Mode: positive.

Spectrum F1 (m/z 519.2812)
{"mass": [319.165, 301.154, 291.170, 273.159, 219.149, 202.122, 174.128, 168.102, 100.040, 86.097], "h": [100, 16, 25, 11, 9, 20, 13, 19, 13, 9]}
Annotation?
Ion C26H39N4O7+, likely [M+H]+ of C26H38N4O7; structure open. Estimated probability 0.81. Elutes at 256 s.
Peaks: 86.097 C5H12N+; 100.040 C4H6NO2+; 168.102 C9H14NO2+; 174.128 C12H16N+; 202.122 C13H16NO+; 219.149 C13H19N2O+
Chance of each structure for C26H38N4O7 [M+H]+: O=C(CCC(=O)N(O)CCCCCN1C(=O)CCC1=O)NCCCCCN(O)C(=O)Cc1ccccc1, p=0.31; not listed, p=0.69

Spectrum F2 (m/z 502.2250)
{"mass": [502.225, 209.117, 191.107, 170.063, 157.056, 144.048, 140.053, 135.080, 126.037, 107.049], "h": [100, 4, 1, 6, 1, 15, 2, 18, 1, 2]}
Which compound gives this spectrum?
Candidate ion formulas, none certain: C27H36NO6S+ (score 0.11, explains 96%). Elutes at 252 s.

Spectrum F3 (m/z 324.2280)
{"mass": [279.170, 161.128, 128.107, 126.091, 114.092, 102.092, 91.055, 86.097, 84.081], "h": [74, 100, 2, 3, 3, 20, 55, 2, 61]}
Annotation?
Mass differences fit C2H7N to 279.170. Candidate ion formulas, none certain: C17H30N3O3+ (score 0.77, explains 100%). The first would be C17H29N3O3 as [M+H]+. Under C17H30N3O3+: main product ions: 279.170 C15H23N2O3+, 161.128 C7H17N2O2+, 102.092 C5H12NO+, 91.055 C7H7+, 84.081 C5H10N+. Elutes at 255 s.

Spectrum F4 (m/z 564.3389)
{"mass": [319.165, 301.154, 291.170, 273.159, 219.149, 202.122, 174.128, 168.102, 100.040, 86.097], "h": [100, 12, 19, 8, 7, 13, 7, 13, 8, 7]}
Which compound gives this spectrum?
Low-mass fragments fit 86.097 C5H12N+. Candidate ion formulas, none certain: C27H50NO11+ (score 0.19, explains 98%). Elutes at 256 s.

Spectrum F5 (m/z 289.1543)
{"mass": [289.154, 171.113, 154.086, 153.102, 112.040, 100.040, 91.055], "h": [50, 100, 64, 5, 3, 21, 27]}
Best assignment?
Candidate ion formulas, none certain: C16H21N2O3+ (score 0.68, explains 91%). The first would be C16H20N2O3 as [M+H]+. Under C16H21N2O3+: fragments: 171.113 C8H15N2O2+, 154.086 C8H12NO2+, 153.102 C8H13N2O+, 100.040 C4H6NO2+, 91.055 C7H7+. Elutes at 254 s.

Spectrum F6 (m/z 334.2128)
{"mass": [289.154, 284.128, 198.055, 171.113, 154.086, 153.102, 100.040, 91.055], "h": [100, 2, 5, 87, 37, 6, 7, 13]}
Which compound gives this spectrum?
Mass differences fit C2H7N to 289.154. Candidate ion formulas, none certain: C18H28N3O3+ (score 0.54, explains 90%). The first would be C18H27N3O3 as [M+H]+. Under C18H28N3O3+: peaks explained: 289.154 C16H21N2O3+, 171.113 C8H15N2O2+, 154.086 C8H12NO2+, 153.102 C8H13N2O+, 100.040 C4H6NO2+, 91.055 C7H7+. Elutes at 255 s.

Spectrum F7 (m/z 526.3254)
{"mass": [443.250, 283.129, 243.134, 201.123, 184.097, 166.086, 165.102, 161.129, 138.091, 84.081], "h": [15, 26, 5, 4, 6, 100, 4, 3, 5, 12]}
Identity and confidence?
Ion C25H44N5O7+, likely [M+H]+ of C25H43N5O7; structure open. Estimated probability 0.71. Elutes at 254 s.
Peaks: 84.081 C5H10N+; 138.091 C8H12NO+; 165.102 C9H13N2O+; 166.086 C9H12NO2+; 184.097 C9H14NO3+; 201.123 C9H17N2O3+; 243.134 C11H19N2O4+

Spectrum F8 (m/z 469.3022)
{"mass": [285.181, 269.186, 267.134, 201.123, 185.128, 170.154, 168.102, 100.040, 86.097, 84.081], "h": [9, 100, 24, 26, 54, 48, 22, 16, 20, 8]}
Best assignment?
Low-mass fragments fit 86.097 C5H12N+, 84.081 C5H10N+. Possible markers: 86.097 (leucine or isoleucine immonium). Elutes at 260 s.

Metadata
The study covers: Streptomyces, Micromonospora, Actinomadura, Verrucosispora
Mass spectrometer: Q Exactive
Study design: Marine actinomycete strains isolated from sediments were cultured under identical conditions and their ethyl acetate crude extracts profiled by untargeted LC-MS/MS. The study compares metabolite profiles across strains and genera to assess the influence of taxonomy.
Material: bacterial culture crude extract
Method: Q Exactive, C18, positive mode
Extract: ethyl acetate
Medium: medium A1
Time: 7 days
Strain: PTE-009
Study: Bacterial extracts from Spur Estremadura
Keywords: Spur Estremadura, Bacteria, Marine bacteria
